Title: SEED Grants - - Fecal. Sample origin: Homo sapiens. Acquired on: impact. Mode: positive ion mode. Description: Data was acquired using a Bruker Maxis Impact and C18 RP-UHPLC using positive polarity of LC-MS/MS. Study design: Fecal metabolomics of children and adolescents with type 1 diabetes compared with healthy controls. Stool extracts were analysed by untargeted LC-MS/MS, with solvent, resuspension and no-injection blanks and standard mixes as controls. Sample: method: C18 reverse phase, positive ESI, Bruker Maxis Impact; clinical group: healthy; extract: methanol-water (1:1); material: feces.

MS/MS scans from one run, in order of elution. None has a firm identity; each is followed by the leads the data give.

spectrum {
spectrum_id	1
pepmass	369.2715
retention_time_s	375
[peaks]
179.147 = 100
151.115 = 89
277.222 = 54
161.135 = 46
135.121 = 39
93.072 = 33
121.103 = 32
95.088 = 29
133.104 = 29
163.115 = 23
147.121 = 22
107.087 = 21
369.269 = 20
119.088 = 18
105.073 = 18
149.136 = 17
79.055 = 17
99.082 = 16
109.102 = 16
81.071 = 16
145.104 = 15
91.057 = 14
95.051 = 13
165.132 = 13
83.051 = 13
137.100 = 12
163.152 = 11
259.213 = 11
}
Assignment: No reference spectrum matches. No formula scored well. Fragments with one fitting formula: 109.102 C8H13+, 107.087 C8H11+, 79.055 C6H7+.

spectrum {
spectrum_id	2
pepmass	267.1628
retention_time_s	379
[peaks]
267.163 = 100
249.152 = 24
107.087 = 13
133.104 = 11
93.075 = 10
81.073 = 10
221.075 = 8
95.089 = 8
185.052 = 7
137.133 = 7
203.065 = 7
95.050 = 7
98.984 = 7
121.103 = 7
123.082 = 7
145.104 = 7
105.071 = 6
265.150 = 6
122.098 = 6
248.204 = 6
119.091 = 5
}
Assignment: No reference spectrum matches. No formula scored well. Precursor loses H2O to 249.152, C6H10O4 to 121.103. Fragments with one fitting formula: 137.133 C10H17+.

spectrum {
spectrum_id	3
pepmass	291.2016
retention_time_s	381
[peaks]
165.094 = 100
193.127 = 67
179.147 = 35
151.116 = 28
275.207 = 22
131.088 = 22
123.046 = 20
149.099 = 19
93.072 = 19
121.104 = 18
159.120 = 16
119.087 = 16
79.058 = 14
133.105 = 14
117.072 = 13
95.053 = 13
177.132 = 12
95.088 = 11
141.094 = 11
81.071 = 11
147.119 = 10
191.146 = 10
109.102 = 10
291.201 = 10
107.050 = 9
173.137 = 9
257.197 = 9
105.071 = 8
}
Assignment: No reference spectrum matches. No formula scored well. Fragments with one fitting formula: 81.071 C6H9+.

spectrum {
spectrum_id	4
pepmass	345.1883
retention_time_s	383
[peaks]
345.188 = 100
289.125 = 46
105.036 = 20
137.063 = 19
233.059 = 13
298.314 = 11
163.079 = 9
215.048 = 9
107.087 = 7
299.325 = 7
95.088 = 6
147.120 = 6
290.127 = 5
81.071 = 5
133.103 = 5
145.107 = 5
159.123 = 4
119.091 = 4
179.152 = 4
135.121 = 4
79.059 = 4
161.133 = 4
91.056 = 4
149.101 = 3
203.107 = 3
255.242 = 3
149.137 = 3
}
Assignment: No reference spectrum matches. No formula scored well. Precursor loses C4H8 to 289.125. Fragments with one fitting formula: 161.133 C12H17+, 81.071 C6H9+.

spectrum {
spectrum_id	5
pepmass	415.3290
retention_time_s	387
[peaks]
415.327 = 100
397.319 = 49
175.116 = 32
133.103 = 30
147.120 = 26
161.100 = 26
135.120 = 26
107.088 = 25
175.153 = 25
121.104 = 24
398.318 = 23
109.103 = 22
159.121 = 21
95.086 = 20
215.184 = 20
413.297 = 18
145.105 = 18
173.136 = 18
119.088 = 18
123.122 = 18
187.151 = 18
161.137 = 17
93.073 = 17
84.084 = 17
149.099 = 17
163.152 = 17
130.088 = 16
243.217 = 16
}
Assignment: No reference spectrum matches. No formula scored well. Precursor loses H2O to 397.319. Fragments with one fitting formula: 95.086 C7H11+.

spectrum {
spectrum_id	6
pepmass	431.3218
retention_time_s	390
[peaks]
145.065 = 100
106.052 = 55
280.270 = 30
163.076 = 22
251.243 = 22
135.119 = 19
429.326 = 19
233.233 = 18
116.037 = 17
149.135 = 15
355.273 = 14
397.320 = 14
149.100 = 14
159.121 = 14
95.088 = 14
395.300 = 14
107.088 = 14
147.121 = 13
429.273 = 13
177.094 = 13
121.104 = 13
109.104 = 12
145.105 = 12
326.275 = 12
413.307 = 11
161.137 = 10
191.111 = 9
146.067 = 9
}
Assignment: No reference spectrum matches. No formula scored well. Precursor loses 2 H2O to 395.300.

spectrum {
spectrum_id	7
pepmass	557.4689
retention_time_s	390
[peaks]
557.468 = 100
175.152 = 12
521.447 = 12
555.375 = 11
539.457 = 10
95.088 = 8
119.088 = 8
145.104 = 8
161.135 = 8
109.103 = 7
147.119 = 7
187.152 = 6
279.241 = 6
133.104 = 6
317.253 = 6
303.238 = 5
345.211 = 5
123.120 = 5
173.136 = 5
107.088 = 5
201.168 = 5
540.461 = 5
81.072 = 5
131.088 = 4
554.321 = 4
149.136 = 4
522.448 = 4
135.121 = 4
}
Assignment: Possibly a dimer of the ion at 279.241. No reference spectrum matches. No formula scored well. Precursor loses H2O to 539.457, 2 H2O to 521.447.

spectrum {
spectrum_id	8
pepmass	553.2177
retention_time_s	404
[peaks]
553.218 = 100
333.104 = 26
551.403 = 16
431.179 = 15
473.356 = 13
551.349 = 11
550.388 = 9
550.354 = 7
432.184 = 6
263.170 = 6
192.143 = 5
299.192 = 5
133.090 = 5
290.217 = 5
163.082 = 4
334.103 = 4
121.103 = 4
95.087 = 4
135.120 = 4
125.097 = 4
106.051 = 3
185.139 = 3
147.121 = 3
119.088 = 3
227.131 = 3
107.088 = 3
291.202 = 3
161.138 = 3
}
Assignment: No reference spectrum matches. No formula scored well. Fragments with one fitting formula: 125.097 C8H13O+, 106.051 C3H8NO3+, 95.087 C7H11+.

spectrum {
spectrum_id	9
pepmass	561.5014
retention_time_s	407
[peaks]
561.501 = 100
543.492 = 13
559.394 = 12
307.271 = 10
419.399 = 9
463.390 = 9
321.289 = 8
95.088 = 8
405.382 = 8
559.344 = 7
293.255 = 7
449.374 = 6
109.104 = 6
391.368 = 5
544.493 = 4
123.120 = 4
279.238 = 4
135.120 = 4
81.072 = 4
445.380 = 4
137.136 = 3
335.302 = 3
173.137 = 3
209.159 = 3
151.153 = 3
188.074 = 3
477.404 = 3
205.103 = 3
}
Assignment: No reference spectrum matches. No formula scored well. Precursor loses H2O to 543.492.

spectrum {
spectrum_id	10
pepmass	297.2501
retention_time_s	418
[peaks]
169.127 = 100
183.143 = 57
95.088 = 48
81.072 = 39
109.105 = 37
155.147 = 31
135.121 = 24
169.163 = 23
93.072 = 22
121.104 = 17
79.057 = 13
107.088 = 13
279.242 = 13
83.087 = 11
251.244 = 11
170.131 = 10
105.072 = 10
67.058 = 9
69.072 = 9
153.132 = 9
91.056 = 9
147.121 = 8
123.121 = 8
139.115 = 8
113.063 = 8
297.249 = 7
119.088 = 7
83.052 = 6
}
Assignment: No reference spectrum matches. No formula scored well. Precursor loses CH2O2 to 251.244.

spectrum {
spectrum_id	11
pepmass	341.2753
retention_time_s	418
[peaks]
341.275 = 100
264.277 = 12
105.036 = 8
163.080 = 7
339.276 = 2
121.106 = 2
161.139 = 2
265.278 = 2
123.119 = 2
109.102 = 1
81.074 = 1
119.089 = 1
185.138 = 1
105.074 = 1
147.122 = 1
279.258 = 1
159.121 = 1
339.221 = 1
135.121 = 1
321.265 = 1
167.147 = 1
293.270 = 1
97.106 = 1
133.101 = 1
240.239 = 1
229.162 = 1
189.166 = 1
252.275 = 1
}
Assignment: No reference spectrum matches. No formula scored well. Fragments with one fitting formula: 109.102 C8H13+.

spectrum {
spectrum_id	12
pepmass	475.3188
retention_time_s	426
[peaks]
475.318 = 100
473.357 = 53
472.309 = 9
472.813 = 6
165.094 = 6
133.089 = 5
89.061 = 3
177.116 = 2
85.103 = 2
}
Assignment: Ion formula probably C27H43N2O5+. This spectrum alone may not be enough to confirm it.

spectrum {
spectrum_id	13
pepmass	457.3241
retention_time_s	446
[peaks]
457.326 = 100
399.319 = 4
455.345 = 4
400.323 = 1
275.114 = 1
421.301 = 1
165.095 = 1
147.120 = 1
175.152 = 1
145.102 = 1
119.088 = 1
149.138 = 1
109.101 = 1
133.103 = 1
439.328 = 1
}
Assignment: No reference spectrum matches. No formula scored well. Precursor loses 2 H2O to 421.301. Fragments with one fitting formula: 145.102 C11H13+, 109.101 C8H13+.

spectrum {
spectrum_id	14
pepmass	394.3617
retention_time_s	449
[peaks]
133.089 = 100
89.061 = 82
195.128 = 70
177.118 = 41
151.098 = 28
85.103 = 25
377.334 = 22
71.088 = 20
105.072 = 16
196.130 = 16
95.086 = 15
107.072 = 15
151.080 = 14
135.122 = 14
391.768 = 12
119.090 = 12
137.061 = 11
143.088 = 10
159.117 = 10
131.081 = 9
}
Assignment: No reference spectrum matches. No formula scored well. Precursor loses NH3 to 377.334. Fragments with one fitting formula: 159.117 C12H15+, 137.061 C8H9O2+, 131.081 C5H11N2O2+, 95.086 C7H11+.

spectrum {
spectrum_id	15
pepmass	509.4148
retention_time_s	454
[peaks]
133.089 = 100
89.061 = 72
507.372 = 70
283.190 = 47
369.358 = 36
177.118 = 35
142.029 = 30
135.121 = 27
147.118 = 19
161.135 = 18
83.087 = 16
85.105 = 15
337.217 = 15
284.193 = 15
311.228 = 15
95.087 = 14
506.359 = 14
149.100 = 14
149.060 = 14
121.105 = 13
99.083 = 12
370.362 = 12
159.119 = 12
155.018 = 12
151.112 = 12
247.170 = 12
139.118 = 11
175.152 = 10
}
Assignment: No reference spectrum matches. No formula scored well. Fragments with one fitting formula: 147.118 C11H15+.

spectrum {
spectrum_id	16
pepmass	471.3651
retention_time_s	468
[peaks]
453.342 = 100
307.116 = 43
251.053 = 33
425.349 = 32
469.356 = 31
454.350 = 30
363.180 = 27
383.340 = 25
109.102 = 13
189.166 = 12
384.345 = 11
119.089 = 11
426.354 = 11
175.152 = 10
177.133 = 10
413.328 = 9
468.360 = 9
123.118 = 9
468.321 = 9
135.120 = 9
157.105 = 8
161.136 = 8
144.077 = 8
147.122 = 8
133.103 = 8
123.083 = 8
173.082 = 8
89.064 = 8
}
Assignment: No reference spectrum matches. No formula scored well. Fragments with one fitting formula: 144.077 C5H10N3O2+, 123.118 C9H15+, 109.102 C8H13+.

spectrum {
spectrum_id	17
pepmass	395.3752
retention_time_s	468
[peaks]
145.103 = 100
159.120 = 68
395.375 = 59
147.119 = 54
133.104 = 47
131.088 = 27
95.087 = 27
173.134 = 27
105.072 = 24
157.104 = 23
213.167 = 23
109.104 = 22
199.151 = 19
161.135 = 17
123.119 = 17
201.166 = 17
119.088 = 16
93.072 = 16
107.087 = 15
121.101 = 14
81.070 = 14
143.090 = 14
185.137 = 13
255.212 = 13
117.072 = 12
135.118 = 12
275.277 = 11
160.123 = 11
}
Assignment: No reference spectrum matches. No formula scored well. Fragments with one fitting formula: 135.118 C10H15+, 81.070 C6H9+.

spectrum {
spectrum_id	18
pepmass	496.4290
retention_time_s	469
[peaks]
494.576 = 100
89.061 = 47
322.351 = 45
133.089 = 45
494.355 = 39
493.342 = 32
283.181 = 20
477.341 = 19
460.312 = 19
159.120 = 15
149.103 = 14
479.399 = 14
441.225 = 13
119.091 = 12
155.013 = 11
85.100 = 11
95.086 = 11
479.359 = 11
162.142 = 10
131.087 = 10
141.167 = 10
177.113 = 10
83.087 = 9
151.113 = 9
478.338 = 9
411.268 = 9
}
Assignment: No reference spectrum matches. No formula scored well. Fragments with one fitting formula: 151.113 C10H15O+, 131.087 C10H11+, 95.086 C7H11+, 83.087 C6H11+.

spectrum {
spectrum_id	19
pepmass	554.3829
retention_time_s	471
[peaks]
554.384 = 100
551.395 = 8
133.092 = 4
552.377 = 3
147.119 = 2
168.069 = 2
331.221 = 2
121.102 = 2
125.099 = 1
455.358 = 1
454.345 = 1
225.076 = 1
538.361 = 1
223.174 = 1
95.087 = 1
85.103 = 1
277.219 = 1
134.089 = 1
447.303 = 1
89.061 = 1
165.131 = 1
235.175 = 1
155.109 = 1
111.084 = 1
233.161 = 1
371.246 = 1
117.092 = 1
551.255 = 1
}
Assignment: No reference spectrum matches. No formula scored well. Fragments with one fitting formula: 121.102 C9H13+, 117.092 C6H13O2+, 89.061 C4H9O2+.
